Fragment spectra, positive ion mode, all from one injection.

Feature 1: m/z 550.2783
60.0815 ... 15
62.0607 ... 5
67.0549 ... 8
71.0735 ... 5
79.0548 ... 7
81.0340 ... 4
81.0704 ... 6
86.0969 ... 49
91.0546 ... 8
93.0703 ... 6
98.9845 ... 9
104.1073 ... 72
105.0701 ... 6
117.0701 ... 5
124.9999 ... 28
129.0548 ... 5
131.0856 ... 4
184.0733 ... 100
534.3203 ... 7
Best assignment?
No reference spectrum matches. Formula candidates: C25H45NO10P+, score 0.20. Fragments with one fitting formula: 105.0701 C8H9+, 104.1073 C5H14NO+, 93.0703 C7H9+, 91.0546 C7H7+, 86.0969 C5H12N+, 81.0704 C6H9+, 79.0548 C6H7+, 67.0549 C5H7+, 60.0815 C3H10N+. Often a marker: 104.1073 (choline); isomers are possible. Retention 150 s.

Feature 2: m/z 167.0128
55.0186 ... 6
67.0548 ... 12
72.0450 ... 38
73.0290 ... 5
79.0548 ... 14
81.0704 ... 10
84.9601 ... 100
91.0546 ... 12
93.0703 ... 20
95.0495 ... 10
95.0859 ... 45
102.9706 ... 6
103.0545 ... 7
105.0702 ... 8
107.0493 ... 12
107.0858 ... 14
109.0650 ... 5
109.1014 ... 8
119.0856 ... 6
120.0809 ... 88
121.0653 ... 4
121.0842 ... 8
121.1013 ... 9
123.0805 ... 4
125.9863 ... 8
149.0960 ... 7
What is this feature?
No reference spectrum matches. Formula: undetermined. Fragments with one fitting formula: 73.0290 C3H5O2+, 72.0450 C3H6NO+, 55.0186 C3H3O+. Retention 150 s.

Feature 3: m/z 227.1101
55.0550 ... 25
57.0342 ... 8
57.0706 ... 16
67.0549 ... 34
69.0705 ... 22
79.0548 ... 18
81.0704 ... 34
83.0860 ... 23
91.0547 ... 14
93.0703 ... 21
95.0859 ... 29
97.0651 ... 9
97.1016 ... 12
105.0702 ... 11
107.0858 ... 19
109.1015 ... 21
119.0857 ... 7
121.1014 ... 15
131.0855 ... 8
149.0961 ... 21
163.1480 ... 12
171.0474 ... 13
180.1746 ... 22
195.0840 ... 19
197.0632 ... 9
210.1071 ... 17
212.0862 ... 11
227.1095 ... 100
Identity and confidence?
Tentative composition C12H19O2S+. The call may need more than this one scan. Estimated probability 0.79. Retention 151 s.
Peak formulas, by exact mass: 227.1095 C12H19O2S+ (precursor) | 212.0862 C11H16O2S+• | 210.1071 C12H18OS+• | 197.0632 C10H13O2S+ (loss of C2H6) | 195.0840 C11H15OS+ (loss of CH4O) | 171.0474 C8H11O2S+ (loss of C4H8) | 163.1480 C12H19+ (loss of O2S) | 149.0961 C10H13O+ (loss of C2H6OS) | 131.0855 C10H11+ (loss of C2H8O2S) | 121.1014 C9H13+ | 119.0857 C9H11+ | 109.1015 C8H13+ | 107.0858 C8H11+ | 105.0702 C8H9+ | 97.1016 C7H13+ | 97.0651 C6H9O+ | 95.0859 C7H11+ | 93.0703 C7H9+ | 91.0547 C7H7+ | 83.0860 C6H11+ | 81.0704 C6H9+ | 79.0548 C6H7+ | 69.0705 C5H9+ | 67.0549 C5H7+ | 57.0706 C4H9+ | 57.0342 C3H5O+ | 55.0550 C4H7+

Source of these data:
Organism: Mus musculus
Instrument: Q Exactive
Sample metadata: method: C8 column, positive mode, Q Exactive; latitude and longitude as deposited: 35.19 N, 97.44 W; extract: methanol-water (1:1); material: heart slices
Title: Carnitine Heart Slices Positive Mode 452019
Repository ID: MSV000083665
